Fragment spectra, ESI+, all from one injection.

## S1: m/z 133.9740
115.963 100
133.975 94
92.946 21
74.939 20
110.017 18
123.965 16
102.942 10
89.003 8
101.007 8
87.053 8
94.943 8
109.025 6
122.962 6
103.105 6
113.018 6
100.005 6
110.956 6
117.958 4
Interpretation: Reads as inorganic or metal-containing ion. Estimated probability 0.80. RT 14.6 min.

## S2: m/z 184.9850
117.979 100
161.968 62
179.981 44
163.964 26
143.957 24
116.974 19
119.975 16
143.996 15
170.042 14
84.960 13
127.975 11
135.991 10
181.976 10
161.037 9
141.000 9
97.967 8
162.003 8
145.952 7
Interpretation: Reads as inorganic or metal-containing ion. Estimated probability 0.80. RT 14.7 min.

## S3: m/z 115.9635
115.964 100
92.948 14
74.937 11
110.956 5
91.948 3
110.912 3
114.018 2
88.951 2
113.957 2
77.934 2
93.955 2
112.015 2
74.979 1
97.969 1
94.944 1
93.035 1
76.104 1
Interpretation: Probably not a sample metabolite as such: nickel adduct ion, NiC2H4NO+. Estimated probability 0.61. RT 14.7 min.

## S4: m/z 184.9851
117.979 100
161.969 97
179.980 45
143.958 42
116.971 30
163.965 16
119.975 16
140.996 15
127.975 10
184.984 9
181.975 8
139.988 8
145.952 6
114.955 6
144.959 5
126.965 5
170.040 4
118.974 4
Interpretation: Reads as inorganic or metal-containing ion. Estimated probability 0.80. RT 14.7 min.

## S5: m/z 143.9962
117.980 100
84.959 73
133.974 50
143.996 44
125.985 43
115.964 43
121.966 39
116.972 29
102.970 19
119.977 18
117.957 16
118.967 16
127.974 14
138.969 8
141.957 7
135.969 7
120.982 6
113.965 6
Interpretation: Reads as inorganic or metal-containing ion. Estimated probability 0.80. RT 14.7 min.

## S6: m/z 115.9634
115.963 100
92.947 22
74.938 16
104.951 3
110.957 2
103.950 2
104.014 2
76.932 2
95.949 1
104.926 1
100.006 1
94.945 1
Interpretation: Reads as inorganic or metal-containing ion. This scan alone may not settle the call. Estimated probability 0.78. RT 14.6 min.

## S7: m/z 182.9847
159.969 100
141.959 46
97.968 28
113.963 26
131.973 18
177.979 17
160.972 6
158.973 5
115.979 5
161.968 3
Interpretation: Reads as inorganic or metal-containing ion. Estimated probability 0.80. RT 14.7 min.

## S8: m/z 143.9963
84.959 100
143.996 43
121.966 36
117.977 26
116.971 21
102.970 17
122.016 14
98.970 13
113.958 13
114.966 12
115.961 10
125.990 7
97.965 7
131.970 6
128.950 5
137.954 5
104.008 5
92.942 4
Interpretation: Reads as inorganic or metal-containing ion. Estimated probability 0.80. RT 14.7 min.

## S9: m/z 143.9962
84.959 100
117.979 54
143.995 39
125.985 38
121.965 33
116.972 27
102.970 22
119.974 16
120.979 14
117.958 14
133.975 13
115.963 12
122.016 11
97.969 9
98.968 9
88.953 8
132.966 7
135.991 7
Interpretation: Reads as inorganic or metal-containing ion. Estimated probability 0.80. RT 14.7 min.

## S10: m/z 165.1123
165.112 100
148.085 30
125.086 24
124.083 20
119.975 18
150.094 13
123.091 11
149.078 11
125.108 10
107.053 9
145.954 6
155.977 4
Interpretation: Neutral losses: NH3 to 148.085. Ion formula probably C8H13N4+. This scan alone may not settle the call. RT 14.6 min.

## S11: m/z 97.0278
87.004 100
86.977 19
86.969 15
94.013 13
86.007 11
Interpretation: Ion formula probably C5H5O2+. This scan alone may not settle the call. Some main peaks are unassigned, so the spectrum may be mixed. RT 14.7 min.

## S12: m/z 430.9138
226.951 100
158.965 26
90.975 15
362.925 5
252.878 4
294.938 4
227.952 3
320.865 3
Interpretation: Reads as inorganic or metal-containing ion. Estimated probability 0.80. RT 14.6 min.

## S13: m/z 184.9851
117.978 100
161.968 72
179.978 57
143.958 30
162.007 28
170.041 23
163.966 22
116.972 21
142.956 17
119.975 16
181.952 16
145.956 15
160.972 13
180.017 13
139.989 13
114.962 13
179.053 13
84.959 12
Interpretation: Reads as inorganic or metal-containing ion. Estimated probability 0.80. RT 14.7 min.

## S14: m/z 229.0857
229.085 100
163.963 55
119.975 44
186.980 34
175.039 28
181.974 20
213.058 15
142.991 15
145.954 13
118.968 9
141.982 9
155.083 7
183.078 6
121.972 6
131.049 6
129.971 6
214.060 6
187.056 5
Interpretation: Fragments: 175.039 C10H7O3+, 131.049 C9H7O+. Likely formula C14H12O3 ([M+H]+, ion C14H13O3+). Some main peaks are unassigned, so the spectrum may be mixed. RT 14.6 min.

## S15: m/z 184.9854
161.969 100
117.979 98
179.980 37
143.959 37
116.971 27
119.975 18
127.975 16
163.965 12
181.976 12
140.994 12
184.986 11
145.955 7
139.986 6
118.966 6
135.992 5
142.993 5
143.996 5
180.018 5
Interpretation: Reads as inorganic or metal-containing ion. Estimated probability 0.80. RT 14.7 min.

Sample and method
Organism: Citrus sinensis
Instrument: maXis 4G
Preparation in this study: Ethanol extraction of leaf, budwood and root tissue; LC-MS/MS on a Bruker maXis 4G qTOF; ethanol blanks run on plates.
Extract: ethanol
Genotype: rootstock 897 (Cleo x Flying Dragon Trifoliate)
Strain: Ruby Red scion
Material: Roots
Disease rating: 2.5
Setting: orchard grove
Title: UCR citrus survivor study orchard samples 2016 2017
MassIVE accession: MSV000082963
